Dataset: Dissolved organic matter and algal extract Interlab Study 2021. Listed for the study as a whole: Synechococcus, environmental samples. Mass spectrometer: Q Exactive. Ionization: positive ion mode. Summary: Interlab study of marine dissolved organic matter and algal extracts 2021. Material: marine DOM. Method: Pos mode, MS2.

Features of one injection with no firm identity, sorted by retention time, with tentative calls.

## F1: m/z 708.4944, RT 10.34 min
89.0613 100 C4H9O2+
133.0875 66
57.0714 50 C4H9+
277.2191 32 C18H29O2+
233.1924 28 C16H25O+
87.0457 25 C4H7O2+
177.1143 21 C8H17O4+
121.0664 19 C8H9O+
147.0821 13 C10H11O+
165.0929 11 C10H13O2+
131.0718 9 C6H11O3+
708.4985 8 C36H70NO12+ (precursor)
691.4698 8 C36H67O12+
321.2456 7 C20H33O3+
149.0977 6 C10H13O+
175.0984 5 C8H15O4+
191.1088 4 C12H15O2+
209.1190 4
221.1400 4
135.0820 4
107.0719 3
163.1134 3
259.2082 3
278.2224 3
73.0664 3
119.0871 3
93.0714 3
177.1294 3
167.1086 3
211.1343 3
579.3417 2
255.1619 2
283.1785 2
123.0820 2
95.0509 2
119.0508 2
Result: [M+NH4]+ of C36H66O12; best candidate, uncertain: Octoxynol-11, CC(C)(C)CC(C)(C)c1ccc(OCCOCCOCCOCCOCCOCCOCCOCCOCCOCCOCCO)cc1. Likely class: Benzene and substituted derivatives. (p = 0.65).
Candidates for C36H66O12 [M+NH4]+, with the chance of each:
  Octoxynol-11, CC(C)(C)CC(C)(C)c1ccc(OCCOCCOCCOCCOCCOCCOCCOCCOCCOCCOCCO)cc1 (0.65)
  CCCCCCCCc1ccc(OCCOCCOCCOCCOCCOCCOCCOCCOCCOCCOCCO)cc1 (0.03)
  something else (0.32)

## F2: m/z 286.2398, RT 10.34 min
254.2139 100 C15H28NO2+
177.1292 72
159.1185 47
95.0871 44 C7H11+
209.1557 42 C13H21O2+
81.0715 41 C6H9+
135.1183 36 C10H15+
67.0558 23 C5H7+
109.1027 22 C8H13+
191.1814 19 C14H23+
121.1027 18
93.0714 18 C7H9+
149.1341 17 C11H17+
208.2080 17 C14H26N+
69.0714 17 C5H9+
83.0871 14 C6H11+
111.0456 13 C6H7O2+
255.2180 13
139.0768 12 C8H11O2+
209.1914 12 C14H25O+
133.1026 12
107.0871 11 C8H11+
223.1347 11
111.0820 11 C7H11O+
97.1027 10 C7H13+
205.1245 9
97.0664 9 C6H9O+
125.0612 7 C7H9O2+
57.0714 7 C4H9+
152.1449 7 C10H18N+
99.0820 7 C6H11O+
161.1341 7
131.0870 7 C10H11+
79.0558 7 C6H7+
85.0664 7 C5H9O+
119.0871 6 C9H11+
Result: Ion formula probably C16H32NO3+. (p = 0.88)

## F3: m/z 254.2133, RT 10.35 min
198.0829 100
177.1293 48 C12H17O+
95.0871 27 C7H11+
111.0456 25 C6H7O2+
139.0768 25 C8H11O2+
159.1185 25 C12H15+
81.0715 25 C6H9+
254.2142 23 C15H28NO2+ (precursor)
223.1351 22
135.1183 19 C10H15+
69.0715 17 C5H9+
125.0612 17 C7H9O2+
67.0558 16 C5H7+
205.1244 16
93.0714 16 C7H9+
109.1028 15 C8H13+
121.1027 13
149.1341 13 C11H17+
83.0871 13 C6H11+
107.0871 11 C8H11+
111.0820 10 C7H11O+
208.2082 10 C14H26N+
97.0664 9 C6H9O+
133.1027 9
97.1028 8 C7H13+
57.0714 8 C4H9+
209.1554 7 C13H21O2+
199.0857 7
79.0558 7 C6H7+
195.1398 7 C12H19O2+
191.1814 7 C14H23+
119.0870 7 C9H11+
55.0557 6 C4H7+
123.1183 6 C9H15+
85.0664 6 C5H9O+
161.1341 6 C12H17+
Result: Likely formula C15H24O2 ([M+NH4]+, ion C15H28NO2+). (p = 0.78)

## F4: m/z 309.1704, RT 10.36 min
309.1711 100 C15H26NaO5+ (precursor)
95.0871 13 C7H11+
69.0715 13 C5H9+
109.1028 12 C8H13+
107.0871 11 C8H11+
81.0715 10 C6H9+
121.1027 10
203.1088 10 C13H15O2+
277.1472 10
291.1989 10
123.0820 9
109.0663 9 C7H9O+
277.1830 9
95.0507 8 C6H7O+
93.0715 8 C7H9+
57.0715 8 C4H9+
119.0871 8 C9H11+
83.0872 8 C6H11+
217.1247 8 C14H17O2+
133.1028 8
231.1404 7 C15H19O2+
137.0613 7 C8H9O2+
147.1184 7 C11H15+
137.0976 7 C9H13O+
135.1184 7 C10H15+
175.1136 7 C12H15O+
171.1185 6 C13H15+
161.0979 6 C11H13O+
145.1029 6
249.1502 6 C15H21O3+
97.0664 6 C6H9O+
123.1184 6 C9H15+
157.1239 6 C9H17O2+
97.1028 6 C7H13+
139.0769 6 C8H11O2+
189.1291 6 C13H17O+
Result: Ion formula probably C15H26NaO5+. Another ion of the same compound would help confirm this. (p = 0.62)

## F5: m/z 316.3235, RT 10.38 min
316.3245 100 C19H42NO2+ (precursor)
106.0879 21 C4H12NO2+
88.0773 13 C4H10NO+
57.0715 9 C4H9+
71.0871 6 C5H11+
95.0872 6 C7H11+
121.1028 5
257.1566 5
81.0715 5 C6H9+
70.0668 5 C4H8N+
109.1028 5 C8H13+
133.1028 4
119.0871 4
107.0869 4 C8H11+
299.1673 4
271.1721 4
69.0715 4 C5H9+
145.1026 4
157.1028 4
299.2035 4
105.0714 3
215.1097 3
159.1187 3
85.1028 3 C6H13+
285.1517 3
243.1409 3
257.1201 3
93.0715 3 C7H9+
197.1349 3
83.0872 3 C6H11+
169.1031 3
171.1186 3
161.0979 3
109.0664 3
123.0822 3
131.0871 3
Result: Ion formula probably C19H42NO2+. This scan alone may not settle the call. (p = 0.82).
Candidates, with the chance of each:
  Methyl stearate, CCCCCCCCCCCCCCCCCC(=O)OC as [M+NH4]+ (0.17)
  FA 19:0, CCCCCCCCCCCCCCCCCCC(=O)O as [M+NH4]+ (0.13)
  2-[2-hydroxyethyl(pentadecyl)amino]ethanol, CCCCCCCCCCCCCCCN(CCO)CCO as [M+H]+ (0.07)
  something else (0.63)

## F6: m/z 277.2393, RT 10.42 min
89.0613 100
71.0872 43 C5H11+
57.0714 29 C4H9+
85.1028 24 C6H13+
151.0982 22 C6H15O4+
149.0250 21
133.0873 13
217.1246 8
203.1089 8
123.0820 7
217.1607 7
107.0719 7 C4H11O3+
69.0715 6 C5H9+
137.0612 6
246.1152 6
121.1027 6
259.1709 6
95.0871 6 C7H11+
165.0565 6
107.0872 6 C8H11+
161.0978 5
81.0715 5 C6H9+
119.0870 5 C9H11+
245.1554 5
175.1136 5
133.1026 5
83.0872 5 C6H11+
109.0663 5 C7H9O+
245.1192 5
157.1029 4
171.1187 4
93.0715 4 C7H9+
109.1027 4 C8H13+
259.1351 4
147.0458 4
231.1403 4
Result: [M+H]+ of C15H32O4; best candidate, uncertain: 2-[2-(2-nonoxyethoxy)ethoxy]ethanol, CCCCCCCCCOCCOCCOCCO. Likely class: Organooxygen compounds. (p = 0.56).
Candidates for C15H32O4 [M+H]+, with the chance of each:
  2-[2-(2-nonoxyethoxy)ethoxy]ethanol, CCCCCCCCCOCCOCCOCCO (0.56)
  something else (0.44)

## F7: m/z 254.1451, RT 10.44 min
198.0829 100 C7H12N5S+
254.1460 51 C11H20N5S+ (precursor)
214.1282 23
177.1293 20
102.0024 19
223.1351 17
205.1246 14
95.0871 11 C7H11+
81.0715 10 C6H9+
159.1185 9
135.1183 9
57.0715 9 C4H9+
121.1027 9
139.0769 8
221.1558 8
69.0715 8 C5H9+
111.0456 8
109.1028 8 C8H13+
83.0872 7 C6H11+
93.0715 7 C7H9+
107.0871 7 C8H11+
149.1342 7
95.0508 7
199.0858 6
133.1027 6
195.1402 6
125.0613 6
71.0872 6 C5H11+
67.0558 6 C5H7+
97.1028 6 C7H13+
97.0663 6
119.0871 5
153.1291 5
111.0821 5
241.1459 5
91.0341 4 C2H7N2S+
Result: [M+H]+ of C11H19N5S; probably Irgarol, CSc1nc(NC2CC2)nc(NC(C)(C)C)n1 or a near isomer. This scan alone may not settle the call. (p = 0.87).
Candidates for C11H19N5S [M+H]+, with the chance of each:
  Irgarol, CSc1nc(NC2CC2)nc(NC(C)(C)C)n1 (0.10)
  something else (0.90)

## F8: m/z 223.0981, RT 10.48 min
149.0250 100 C8H5O3+
177.0565 20 C10H9O3+
153.1290 7
163.1135 7
205.1244 6
107.0871 5 C8H11+
93.0715 5 C7H9+
135.1183 5 C10H15+
177.1292 5
81.0715 4 C6H9+
159.9708 4
121.1027 4
95.0871 4 C7H11+
150.0283 4
113.9653 4
125.0612 4
97.0664 4
149.0978 3
149.0606 3
83.0507 3
145.1027 3
149.1340 3
109.1028 3
159.1186 3
191.1086 3
187.1138 3
141.9603 3
109.0664 3
131.9758 2
135.0820 2
123.0821 2
113.0613 2
69.0714 2
111.0456 2
139.0768 2
Result: Tentatively Diethyl phthalate, CCOC(=O)c1ccccc1C(=O)OCC or a related isomer (C12H14O4, [M+H]+). (p = 0.59).
Candidates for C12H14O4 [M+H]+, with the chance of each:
  Diethyl phthalate, CCOC(=O)c1ccccc1C(=O)OCC (0.46)
  something else (0.54)
